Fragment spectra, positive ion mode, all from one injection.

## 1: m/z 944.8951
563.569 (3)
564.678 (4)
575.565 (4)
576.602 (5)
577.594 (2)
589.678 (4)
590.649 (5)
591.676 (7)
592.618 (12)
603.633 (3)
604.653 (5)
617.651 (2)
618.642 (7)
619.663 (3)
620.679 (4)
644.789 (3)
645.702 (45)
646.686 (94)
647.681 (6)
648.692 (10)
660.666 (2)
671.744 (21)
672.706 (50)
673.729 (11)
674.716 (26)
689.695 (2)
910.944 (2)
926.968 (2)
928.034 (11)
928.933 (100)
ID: Tentative composition C61H118NO5+. Elutes at 4418 s.

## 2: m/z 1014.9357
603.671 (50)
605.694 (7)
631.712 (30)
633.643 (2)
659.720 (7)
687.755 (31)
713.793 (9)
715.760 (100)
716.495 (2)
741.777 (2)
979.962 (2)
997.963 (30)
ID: Tentative composition C65H124NO6+. Elutes at 4420 s.

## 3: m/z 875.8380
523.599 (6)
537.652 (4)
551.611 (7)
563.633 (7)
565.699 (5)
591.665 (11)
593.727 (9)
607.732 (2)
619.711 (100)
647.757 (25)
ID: C57H111O5+; most likely C57H110O5 as [M+H]+. No structure assigned. A better scan would help confirm this. Estimated probability 0.87. Elutes at 4420 s.
Peak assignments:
  551.611 C38H79O+
  619.711 C44H91+

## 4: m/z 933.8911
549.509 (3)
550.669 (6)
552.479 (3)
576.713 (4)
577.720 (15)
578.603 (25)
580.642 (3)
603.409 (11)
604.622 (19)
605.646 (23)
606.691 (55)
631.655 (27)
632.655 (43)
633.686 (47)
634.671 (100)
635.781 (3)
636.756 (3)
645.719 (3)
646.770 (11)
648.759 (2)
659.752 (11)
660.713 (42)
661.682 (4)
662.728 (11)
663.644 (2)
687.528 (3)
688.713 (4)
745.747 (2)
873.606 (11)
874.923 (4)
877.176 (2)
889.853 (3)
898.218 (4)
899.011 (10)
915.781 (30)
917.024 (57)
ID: Tentative composition C59H117N2O5+. A better scan would help confirm this. Elutes at 4422 s.

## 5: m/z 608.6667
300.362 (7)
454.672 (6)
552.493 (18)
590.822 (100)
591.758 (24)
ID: Tentative composition C41H86NO+. Elutes at 4425 s.

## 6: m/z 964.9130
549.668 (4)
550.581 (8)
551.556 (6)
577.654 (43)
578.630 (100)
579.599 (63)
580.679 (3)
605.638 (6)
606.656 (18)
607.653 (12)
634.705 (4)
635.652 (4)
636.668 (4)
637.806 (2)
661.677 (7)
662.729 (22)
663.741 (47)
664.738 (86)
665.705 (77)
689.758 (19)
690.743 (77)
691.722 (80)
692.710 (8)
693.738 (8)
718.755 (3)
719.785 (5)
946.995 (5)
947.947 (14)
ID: Tentative composition C61H120NO6+. What was isolated is the M+2 isotope of that ion. Elutes at 4431 s.

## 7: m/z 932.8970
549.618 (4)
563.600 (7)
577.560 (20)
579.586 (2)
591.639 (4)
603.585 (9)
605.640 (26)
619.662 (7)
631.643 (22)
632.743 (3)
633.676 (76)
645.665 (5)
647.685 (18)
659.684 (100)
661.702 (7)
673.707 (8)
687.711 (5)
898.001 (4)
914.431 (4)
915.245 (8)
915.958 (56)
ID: Tentative composition C60H118NO5+. A better scan would help confirm this. Elutes at 4432 s.

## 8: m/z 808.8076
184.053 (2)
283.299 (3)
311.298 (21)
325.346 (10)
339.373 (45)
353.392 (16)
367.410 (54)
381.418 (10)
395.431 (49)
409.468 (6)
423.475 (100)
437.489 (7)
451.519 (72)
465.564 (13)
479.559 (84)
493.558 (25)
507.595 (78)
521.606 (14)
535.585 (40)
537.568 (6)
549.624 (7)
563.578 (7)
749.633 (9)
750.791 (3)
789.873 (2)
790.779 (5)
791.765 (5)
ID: Tentative composition C52H106NO4+. A better scan would help confirm this. Much of the strong signal is not assigned to this ion. Elutes at 4433 s.

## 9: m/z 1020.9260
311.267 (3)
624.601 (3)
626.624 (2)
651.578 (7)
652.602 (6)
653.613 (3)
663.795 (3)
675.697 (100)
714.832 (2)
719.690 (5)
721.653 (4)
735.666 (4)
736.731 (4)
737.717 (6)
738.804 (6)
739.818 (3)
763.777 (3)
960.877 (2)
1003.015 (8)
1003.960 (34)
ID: Tentative composition C67H122NO5+. Elutes at 4434 s.
Peak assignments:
  652.602 C44H78NO2+
  675.697 C46H91O2+
  719.690 C47H91O4+
  736.731 C51H94NO+
  737.717 C51H93O2+

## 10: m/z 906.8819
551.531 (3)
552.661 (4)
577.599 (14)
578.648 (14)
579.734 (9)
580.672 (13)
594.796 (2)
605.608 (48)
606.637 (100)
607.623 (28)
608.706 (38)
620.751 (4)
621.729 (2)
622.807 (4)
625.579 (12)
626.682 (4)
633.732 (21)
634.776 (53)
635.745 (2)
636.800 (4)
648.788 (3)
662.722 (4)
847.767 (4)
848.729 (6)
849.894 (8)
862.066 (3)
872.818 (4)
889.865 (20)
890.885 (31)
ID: Tentative composition C58H116NO5+. A better scan would help confirm this. Elutes at 4438 s.

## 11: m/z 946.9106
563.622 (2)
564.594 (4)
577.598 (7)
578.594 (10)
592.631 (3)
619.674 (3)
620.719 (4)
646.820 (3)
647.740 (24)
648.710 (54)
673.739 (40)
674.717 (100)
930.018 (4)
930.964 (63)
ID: Tentative composition C61H120NO5+. A better scan would help confirm this. Elutes at 4443 s.

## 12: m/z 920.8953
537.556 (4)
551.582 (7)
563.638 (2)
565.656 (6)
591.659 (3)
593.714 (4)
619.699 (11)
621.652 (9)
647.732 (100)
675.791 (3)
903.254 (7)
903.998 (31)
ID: Tentative composition C59H118NO5+. A better scan would help confirm this. Estimated probability 0.70. Elutes at 4444 s.
Peak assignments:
  621.652 C42H85O2+

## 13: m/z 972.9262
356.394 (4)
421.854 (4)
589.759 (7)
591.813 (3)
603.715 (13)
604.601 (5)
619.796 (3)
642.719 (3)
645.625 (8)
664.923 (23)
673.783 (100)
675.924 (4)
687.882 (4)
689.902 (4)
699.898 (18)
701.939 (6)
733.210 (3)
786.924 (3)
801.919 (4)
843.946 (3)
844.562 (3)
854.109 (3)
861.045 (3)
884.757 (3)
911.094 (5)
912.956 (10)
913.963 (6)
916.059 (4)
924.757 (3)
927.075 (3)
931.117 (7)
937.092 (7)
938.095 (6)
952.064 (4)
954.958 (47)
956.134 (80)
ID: Tentative composition C63H122NO5+. A better scan would help confirm this. Elutes at 4445 s.

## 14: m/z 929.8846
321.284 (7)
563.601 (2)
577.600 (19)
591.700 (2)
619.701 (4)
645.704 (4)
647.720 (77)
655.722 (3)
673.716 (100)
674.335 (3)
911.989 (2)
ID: Tentative composition C61H117O5+. A better scan would help confirm this. Elutes at 4449 s.

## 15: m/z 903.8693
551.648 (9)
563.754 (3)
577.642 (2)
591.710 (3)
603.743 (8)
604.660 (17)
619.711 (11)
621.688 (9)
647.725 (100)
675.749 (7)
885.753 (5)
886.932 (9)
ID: Tentative composition C59H115O5+. A better scan would help confirm this. Elutes at 4458 s.

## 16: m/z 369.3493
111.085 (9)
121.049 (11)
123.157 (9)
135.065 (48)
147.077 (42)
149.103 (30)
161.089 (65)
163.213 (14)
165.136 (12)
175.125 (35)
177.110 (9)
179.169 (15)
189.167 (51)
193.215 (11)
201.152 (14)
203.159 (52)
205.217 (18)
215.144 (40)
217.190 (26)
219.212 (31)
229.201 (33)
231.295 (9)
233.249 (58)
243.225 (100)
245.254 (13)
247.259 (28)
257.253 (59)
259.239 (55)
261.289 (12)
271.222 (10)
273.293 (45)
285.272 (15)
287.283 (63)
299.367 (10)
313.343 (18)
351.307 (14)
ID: Ion formula C27H45+; adduct and structure open. A better scan would help confirm this. Much of the strong signal is not assigned to this ion. Elutes at 4462 s.

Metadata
Organism: Homo sapiens
Instrument: LTQ Orbitrap Velos
Study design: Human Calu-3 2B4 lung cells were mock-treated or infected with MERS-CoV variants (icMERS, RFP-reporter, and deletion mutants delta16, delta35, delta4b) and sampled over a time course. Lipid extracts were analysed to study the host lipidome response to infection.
Method: lipidomics, positive mode
Time: 12 hours
Treatment: mock infection
Material: Calu-3 2B4 cells
Study: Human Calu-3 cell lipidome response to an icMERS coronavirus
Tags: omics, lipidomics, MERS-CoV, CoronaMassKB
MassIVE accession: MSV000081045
